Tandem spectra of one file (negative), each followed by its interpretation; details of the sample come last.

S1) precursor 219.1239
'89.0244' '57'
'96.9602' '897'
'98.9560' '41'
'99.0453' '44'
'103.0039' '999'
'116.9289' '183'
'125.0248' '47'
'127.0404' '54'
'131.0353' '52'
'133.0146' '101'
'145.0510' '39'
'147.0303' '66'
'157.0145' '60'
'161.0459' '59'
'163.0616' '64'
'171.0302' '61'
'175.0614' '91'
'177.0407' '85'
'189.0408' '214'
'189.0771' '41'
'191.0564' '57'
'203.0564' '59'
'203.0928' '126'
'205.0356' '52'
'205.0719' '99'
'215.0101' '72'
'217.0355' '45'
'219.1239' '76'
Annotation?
Ion formula probably C10H19O5-. This scan alone may not settle the call.

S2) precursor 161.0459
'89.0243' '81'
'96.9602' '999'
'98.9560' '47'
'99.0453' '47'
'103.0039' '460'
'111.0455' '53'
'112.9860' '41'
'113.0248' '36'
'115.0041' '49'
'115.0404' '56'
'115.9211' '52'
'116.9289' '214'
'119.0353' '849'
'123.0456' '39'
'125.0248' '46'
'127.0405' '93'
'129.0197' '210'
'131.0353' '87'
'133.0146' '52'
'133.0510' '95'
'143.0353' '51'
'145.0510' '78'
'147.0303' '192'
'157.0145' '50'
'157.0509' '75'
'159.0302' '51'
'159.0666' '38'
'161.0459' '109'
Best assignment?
The ion is C6H9O5-. This scan alone may not settle the call. (p = 0.96).
Peak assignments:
89.0243 C3H5O3-
99.0453 C5H7O2-
103.0039 C3H3O4-
115.0041 C4H3O4-
115.0404 C5H7O3-
119.0353 C4H7O4-
125.0248 C6H5O3-
129.0197 C5H5O4-
131.0353 C5H7O4-
133.0146 C4H5O5-
133.0510 C5H9O4-
143.0353 C6H7O4-
147.0303 C5H7O5-
161.0459 precursor

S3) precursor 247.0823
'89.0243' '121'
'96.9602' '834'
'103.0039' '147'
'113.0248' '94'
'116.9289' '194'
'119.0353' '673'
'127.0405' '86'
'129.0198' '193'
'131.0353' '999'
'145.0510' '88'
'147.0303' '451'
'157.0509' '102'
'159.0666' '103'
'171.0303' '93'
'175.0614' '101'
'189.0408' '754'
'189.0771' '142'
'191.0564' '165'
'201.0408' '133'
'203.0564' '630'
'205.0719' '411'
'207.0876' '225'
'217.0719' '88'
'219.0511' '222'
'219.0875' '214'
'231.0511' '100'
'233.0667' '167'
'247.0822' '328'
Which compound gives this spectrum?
Ion formula probably C10H15O7-. (p = 0.83).
Peak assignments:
89.0243 C3H5O3-
103.0039 C3H3O4-
113.0248 C5H5O3-
119.0353 C4H7O4-
127.0405 C6H7O3-
129.0198 C5H5O4-
131.0353 C5H7O4-
145.0510 C6H9O4-
147.0303 C5H7O5-
157.0509 C7H9O4-
159.0666 C7H11O4-
171.0303 C7H7O5-
175.0614 C7H11O5-
189.0408 C7H9O6-
189.0771 C8H13O5-
191.0564 C7H11O6-
201.0408 C8H9O6-
203.0564 C8H11O6-
205.0719 C8H13O6-
217.0719 C9H13O6-
219.0511 C8H11O7-
219.0875 C9H15O6-
231.0511 C9H11O7-
233.0667 C9H13O7-
247.0822 precursor

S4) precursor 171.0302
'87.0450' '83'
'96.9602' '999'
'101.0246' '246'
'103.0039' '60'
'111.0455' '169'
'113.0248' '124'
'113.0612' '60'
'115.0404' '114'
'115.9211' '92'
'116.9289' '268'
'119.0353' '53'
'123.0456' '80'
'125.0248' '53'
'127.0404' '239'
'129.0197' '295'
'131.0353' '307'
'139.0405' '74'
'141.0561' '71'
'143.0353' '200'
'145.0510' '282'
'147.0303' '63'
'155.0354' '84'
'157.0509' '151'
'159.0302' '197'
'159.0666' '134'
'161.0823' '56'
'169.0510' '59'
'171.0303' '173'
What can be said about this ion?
Ion formula probably C7H7O5-. (p = 0.74).
Peak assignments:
87.0450 C4H7O2-
101.0246 C4H5O3-
103.0039 C3H3O4-
113.0248 C5H5O3-
115.0404 C5H7O3-
125.0248 C6H5O3-
127.0404 C6H7O3-
129.0197 C5H5O4-
143.0353 C6H7O4-
171.0303 precursor

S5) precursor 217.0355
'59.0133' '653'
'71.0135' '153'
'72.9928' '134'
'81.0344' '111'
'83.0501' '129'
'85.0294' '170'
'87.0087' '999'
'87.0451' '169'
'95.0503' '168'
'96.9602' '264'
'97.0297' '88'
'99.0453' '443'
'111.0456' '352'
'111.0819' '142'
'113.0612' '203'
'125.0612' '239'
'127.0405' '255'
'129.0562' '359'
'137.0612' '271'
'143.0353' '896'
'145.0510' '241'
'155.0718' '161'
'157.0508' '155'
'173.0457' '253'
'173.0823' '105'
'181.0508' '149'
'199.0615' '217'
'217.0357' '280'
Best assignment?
Ion formula probably C8H9O7-. (p = 0.81).
Peak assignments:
59.0133 C2H3O2-
71.0135 C3H3O2-
72.9928 C2HO3-
81.0344 C5H5O-
83.0501 C5H7O-
85.0294 C4H5O2-
87.0087 C3H3O3-
87.0451 C4H7O2-
95.0503 C6H7O-
97.0297 C5H5O2-
99.0453 C5H7O2-
111.0456 C6H7O2-
127.0405 C6H7O3-
129.0562 C6H9O3-
143.0353 C6H7O4-
145.0510 C6H9O4-
173.0457 C7H9O5-
217.0357 precursor

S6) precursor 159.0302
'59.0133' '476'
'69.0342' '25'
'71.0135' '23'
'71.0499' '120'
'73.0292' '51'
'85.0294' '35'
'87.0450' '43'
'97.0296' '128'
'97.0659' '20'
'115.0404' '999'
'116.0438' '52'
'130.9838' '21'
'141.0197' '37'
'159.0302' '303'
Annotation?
[M-H]- of C6H8O5; a weak lead is 2-oxoadipate, O=C(O)CCCC(=O)C(=O)O or something close to it. Class: Keto acids and derivatives. (p = 0.62).
Peak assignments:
59.0133 C2H3O2-
71.0499 C4H7O-
73.0292 C3H5O2-
87.0450 C4H7O2-
97.0296 C5H5O2-
115.0404 C5H7O3-
159.0302 precursor
Structure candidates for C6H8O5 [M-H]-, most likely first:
2-oxoadipate, O=C(O)CCCC(=O)C(=O)O (0.50)
other (0.50)

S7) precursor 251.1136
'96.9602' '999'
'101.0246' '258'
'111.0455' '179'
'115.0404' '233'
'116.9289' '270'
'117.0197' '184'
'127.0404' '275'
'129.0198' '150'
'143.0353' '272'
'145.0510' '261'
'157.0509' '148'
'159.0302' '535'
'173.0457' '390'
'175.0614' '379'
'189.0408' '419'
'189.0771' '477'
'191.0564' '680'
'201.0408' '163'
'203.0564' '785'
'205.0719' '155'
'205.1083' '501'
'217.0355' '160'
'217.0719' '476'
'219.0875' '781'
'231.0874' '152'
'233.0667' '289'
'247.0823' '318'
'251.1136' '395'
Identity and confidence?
Ion formula probably C10H19O7-. (p = 0.79).
Peak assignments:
101.0246 C4H5O3-
111.0455 C6H7O2-
115.0404 C5H7O3-
117.0197 C4H5O4-
127.0404 C6H7O3-
129.0198 C5H5O4-
145.0510 C6H9O4-
157.0509 C7H9O4-
173.0457 C7H9O5-
175.0614 C7H11O5-
189.0408 C7H9O6-
189.0771 C8H13O5-
191.0564 C7H11O6-
203.0564 C8H11O6-
205.0719 C8H13O6-
205.1083 C9H17O5-
217.0719 C9H13O6-
219.0875 C9H15O6-
251.1136 precursor

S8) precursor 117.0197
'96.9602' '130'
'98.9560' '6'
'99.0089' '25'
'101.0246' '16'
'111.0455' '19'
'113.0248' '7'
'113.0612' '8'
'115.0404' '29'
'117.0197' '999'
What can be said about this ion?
Ion formula probably C4H5O4-.

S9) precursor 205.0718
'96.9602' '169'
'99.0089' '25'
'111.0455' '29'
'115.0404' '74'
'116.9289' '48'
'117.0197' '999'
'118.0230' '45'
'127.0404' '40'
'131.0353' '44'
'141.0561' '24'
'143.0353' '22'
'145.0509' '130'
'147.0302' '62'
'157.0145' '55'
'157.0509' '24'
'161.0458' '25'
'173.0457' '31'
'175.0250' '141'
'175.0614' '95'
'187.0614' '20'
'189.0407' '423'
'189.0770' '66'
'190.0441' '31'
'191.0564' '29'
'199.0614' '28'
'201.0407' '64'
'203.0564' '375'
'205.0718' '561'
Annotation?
Ion formula probably C8H13O6-. (p = 0.68).
Peak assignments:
115.0404 C5H7O3-
117.0197 C4H5O4-
131.0353 C5H7O4-
145.0509 C6H9O4-
147.0302 C5H7O5-
157.0145 C6H5O5-
175.0250 C6H7O6-
175.0614 C7H11O5-
189.0407 C7H9O6-
205.0718 precursor

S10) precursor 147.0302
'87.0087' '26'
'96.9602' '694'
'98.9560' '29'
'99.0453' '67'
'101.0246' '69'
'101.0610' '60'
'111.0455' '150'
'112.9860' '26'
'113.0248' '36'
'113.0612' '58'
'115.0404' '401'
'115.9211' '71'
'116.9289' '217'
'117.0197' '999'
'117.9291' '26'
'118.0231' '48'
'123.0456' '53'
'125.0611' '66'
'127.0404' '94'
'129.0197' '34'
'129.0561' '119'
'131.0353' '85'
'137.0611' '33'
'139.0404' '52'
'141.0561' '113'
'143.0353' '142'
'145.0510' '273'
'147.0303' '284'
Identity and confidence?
The ion is C5H7O5-. Much of the strong signal is not assigned to this ion.

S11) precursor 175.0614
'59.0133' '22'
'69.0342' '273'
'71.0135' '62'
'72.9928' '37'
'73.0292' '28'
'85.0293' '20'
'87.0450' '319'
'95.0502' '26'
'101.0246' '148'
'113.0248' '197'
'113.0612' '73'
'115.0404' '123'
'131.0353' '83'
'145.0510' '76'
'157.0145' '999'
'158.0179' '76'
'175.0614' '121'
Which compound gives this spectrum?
The ion is C7H11O5-. (p = 0.98).
Peak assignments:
69.0342 C4H5O-
71.0135 C3H3O2-
87.0450 C4H7O2-
101.0246 C4H5O3-
113.0248 C5H5O3-
113.0612 C6H9O2-
115.0404 C5H7O3-
131.0353 C5H7O4-
145.0510 C6H9O4-
175.0614 precursor

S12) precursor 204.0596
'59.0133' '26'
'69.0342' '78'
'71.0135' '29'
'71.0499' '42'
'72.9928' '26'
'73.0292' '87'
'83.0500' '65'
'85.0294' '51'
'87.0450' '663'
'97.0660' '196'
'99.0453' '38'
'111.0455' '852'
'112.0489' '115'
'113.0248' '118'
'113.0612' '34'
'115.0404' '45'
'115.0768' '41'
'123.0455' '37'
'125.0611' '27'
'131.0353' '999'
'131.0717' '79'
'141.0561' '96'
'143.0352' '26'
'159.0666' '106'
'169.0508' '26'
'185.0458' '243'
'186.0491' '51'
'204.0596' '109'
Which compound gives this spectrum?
Ion C8H11O6-, likely [M-H]- of C8H12O6; structure open. The selected precursor is its M+1 isotope peak. (p = 0.86).

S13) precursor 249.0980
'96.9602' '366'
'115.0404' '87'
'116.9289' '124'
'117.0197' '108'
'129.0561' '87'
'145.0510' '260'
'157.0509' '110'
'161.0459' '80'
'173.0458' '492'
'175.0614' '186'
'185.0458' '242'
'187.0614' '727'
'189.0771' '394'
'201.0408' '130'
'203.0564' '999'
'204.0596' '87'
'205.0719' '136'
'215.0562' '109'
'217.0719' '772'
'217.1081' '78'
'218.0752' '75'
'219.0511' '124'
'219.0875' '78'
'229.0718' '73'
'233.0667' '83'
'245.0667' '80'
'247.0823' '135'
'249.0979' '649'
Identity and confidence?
Ion formula probably C10H17O7-. (p = 0.90).
Peak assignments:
115.0404 C5H7O3-
117.0197 C4H5O4-
129.0561 C6H9O3-
145.0510 C6H9O4-
157.0509 C7H9O4-
161.0459 C6H9O5-
173.0458 C7H9O5-
175.0614 C7H11O5-
185.0458 C8H9O5-
187.0614 C8H11O5-
189.0771 C8H13O5-
201.0408 C8H9O6-
203.0564 C8H11O6-
205.0719 C8H13O6-
215.0562 C9H11O6-
217.0719 C9H13O6-
219.0511 C8H11O7-
219.0875 C9H15O6-
233.0667 C9H13O7-
249.0979 precursor

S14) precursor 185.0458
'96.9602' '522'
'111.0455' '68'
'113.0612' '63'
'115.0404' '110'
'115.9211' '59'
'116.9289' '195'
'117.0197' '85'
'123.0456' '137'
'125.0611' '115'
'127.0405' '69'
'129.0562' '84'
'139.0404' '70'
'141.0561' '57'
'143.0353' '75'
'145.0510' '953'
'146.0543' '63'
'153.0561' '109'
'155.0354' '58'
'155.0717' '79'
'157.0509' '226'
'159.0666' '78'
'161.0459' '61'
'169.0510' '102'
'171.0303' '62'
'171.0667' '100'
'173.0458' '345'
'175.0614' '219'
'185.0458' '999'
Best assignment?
Ion formula probably C8H9O5-. (p = 0.59).
Peak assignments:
111.0455 C6H7O2-
113.0612 C6H9O2-
115.0404 C5H7O3-
117.0197 C4H5O4-
123.0456 C7H7O2-
127.0405 C6H7O3-
129.0562 C6H9O3-
139.0404 C7H7O3-
141.0561 C7H9O3-
143.0353 C6H7O4-
155.0354 C7H7O4-
157.0509 C7H9O4-
171.0303 C7H7O5-
185.0458 precursor

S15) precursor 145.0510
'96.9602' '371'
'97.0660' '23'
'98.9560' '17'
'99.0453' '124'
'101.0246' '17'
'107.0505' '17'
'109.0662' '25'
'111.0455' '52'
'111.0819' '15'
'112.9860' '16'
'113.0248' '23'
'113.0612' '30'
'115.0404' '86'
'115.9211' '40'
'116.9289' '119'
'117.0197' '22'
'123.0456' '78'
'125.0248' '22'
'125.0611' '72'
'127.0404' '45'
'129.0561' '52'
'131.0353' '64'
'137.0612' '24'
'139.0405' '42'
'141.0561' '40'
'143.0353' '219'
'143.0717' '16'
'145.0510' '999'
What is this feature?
Ion formula probably C6H9O4-.

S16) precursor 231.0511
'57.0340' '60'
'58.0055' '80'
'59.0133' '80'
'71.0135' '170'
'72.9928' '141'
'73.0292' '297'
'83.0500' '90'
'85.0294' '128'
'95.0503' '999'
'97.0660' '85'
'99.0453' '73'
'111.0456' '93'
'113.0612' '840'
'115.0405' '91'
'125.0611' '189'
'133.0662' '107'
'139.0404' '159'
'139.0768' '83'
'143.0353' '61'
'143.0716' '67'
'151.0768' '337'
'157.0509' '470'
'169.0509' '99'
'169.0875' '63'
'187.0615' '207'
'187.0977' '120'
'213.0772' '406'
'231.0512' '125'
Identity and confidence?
Ion formula probably C9H11O7-. (p = 0.72).
Peak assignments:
57.0340 C3H5O-
59.0133 C2H3O2-
71.0135 C3H3O2-
72.9928 C2HO3-
73.0292 C3H5O2-
83.0500 C5H7O-
85.0294 C4H5O2-
95.0503 C6H7O-
97.0660 C6H9O-
99.0453 C5H7O2-
111.0456 C6H7O2-
113.0612 C6H9O2-
115.0405 C5H7O3-
139.0404 C7H7O3-
143.0353 C6H7O4-
143.0716 C7H11O3-
157.0509 C7H9O4-
169.0509 C8H9O4-
187.0615 C8H11O5-
231.0512 precursor

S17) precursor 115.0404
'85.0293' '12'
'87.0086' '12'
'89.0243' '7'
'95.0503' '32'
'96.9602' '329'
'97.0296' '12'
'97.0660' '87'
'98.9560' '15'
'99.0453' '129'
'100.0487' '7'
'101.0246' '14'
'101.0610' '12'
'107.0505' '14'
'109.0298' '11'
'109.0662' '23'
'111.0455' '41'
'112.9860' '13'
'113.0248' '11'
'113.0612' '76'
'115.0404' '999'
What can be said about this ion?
Ion formula probably C5H7O3-.

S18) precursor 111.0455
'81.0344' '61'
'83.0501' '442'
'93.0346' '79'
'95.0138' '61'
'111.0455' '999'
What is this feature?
Ion C6H7O2-, likely [M-H]- of C6H8O2; structure open. (p = 0.89).
Peak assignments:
81.0344 C5H5O-
83.0501 C5H7O-
93.0346 C6H5O-
95.0138 C5H3O2-
111.0455 precursor
Structure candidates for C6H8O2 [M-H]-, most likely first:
3-Methyl-1,2-cyclopentanedione, CC1CCC(=O)C1=O (0.05)
4-oxohex-2-enal, CCC(=O)C=CC=O (0.04)
1,2-Cyclohexanedione, O=C1CCCCC1=O (0.03)
other (0.88)

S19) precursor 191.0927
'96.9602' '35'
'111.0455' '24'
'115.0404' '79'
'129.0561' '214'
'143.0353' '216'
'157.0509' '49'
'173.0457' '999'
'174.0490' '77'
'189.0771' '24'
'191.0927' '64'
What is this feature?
The ion is C8H15O5-. This scan alone may not settle the call. Much of the strong signal is not assigned to this ion.
